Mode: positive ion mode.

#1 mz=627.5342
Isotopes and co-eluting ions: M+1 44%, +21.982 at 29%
(55.055 : 25) C4H7+
(67.055 : 68) C5H7+
(79.055 : 34) C6H7+
(81.070 : 55) C6H9+
(91.055 : 52) C7H7+
(93.070 : 33) C7H9+
(95.086 : 54) C7H11+
(105.070 : 28) C8H9+
(109.102 : 24) C8H13+
(627.534 : 100) C41H71O4+ precursor
Tentative composition C41H71O4+. Elutes at 374 s. Collision energy 40.

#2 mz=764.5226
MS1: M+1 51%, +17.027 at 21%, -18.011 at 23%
(67.055 : 35) C5H7+
(79.055 : 27) C6H7+
(81.071 : 28) C6H9+
(86.097 : 20) C5H12N+
(91.055 : 34) C7H7+
(93.070 : 20) C7H9+
(95.086 : 26) C7H11+
(184.073 : 65) C5H15NO4P+
(339.289 : 37) C21H39O3+
(623.503 : 100)
The ion is C43H75NO8P+. Class: Glycerophospholipids. Elutes at 374 s. Collision energy 40.

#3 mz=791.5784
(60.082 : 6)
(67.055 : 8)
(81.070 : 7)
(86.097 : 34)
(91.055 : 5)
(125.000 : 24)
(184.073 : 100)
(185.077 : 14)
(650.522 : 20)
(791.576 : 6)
Likely the lipid PC O-38:7 (C46H80NO7P, [M+H]+). The selected precursor is its M+1 isotope peak. The spectrum may be mixed. Elutes at 375 s. Collision energy 40.

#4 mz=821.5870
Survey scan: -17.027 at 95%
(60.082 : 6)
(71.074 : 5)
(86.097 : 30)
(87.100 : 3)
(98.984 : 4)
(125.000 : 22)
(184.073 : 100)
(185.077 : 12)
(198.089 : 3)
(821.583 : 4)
Low-mass fragments fit 86.097 C5H12N+, 60.082 C3H10N+. Elutes at 375 s. Collision energy 40.

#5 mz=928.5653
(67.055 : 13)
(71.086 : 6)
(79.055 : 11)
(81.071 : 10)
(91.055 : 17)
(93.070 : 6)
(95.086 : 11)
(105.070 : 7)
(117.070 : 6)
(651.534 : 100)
Low-mass fragments fit 117.070 C9H9+, 105.070 C8H9+, 95.086 C7H11+, 93.070 C7H9+, 91.055 C7H7+, 81.071 C6H9+, 79.055 C6H7+, 71.086 C5H11+, 67.055 C5H7+. Commonly read as 91.055 (benzyl or tropylium), though other structures fit. The spectrum may be mixed. Elutes at 375 s. Collision energy 40.

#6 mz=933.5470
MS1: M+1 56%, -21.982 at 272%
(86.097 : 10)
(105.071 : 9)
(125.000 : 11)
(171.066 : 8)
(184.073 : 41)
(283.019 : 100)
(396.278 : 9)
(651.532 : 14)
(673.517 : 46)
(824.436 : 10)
Low-mass fragments fit 105.071 C8H9+, 86.097 C5H12N+. Elutes at 375 s. Collision energy 40.

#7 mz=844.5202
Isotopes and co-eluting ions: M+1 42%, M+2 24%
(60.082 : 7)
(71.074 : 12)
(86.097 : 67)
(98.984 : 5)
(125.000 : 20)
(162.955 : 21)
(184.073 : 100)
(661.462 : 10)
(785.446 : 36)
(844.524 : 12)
Mass differences fit C3H9N to 785.446. Low-mass fragments fit 86.097 C5H12N+, 60.082 C3H10N+. Elutes at 376 s. Collision energy 40.

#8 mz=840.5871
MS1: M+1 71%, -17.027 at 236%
(60.082 : 5) C3H10N+
(71.074 : 4)
(86.097 : 34) C5H12N+
(98.985 : 3)
(104.107 : 2)
(123.936 : 2)
(125.000 : 21) C2H6O4P+
(184.073 : 100) C5H15NO4P+
(265.188 : 2)
(428.228 : 2)
Tentative composition C50H83NO7P+. Another ion of the same compound would help confirm this. Elutes at 376 s. Collision energy 40.

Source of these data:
Source: Mus musculus
Acquired on: Thermo Q Exactive Plus Orbitrap
Genotype: Fgf21 floxed control (wild type)
Material: heart
Treatment: transverse aortic constriction
Method: positive ion mode, reversed phase C18
Time: 3 days post-surgery
Run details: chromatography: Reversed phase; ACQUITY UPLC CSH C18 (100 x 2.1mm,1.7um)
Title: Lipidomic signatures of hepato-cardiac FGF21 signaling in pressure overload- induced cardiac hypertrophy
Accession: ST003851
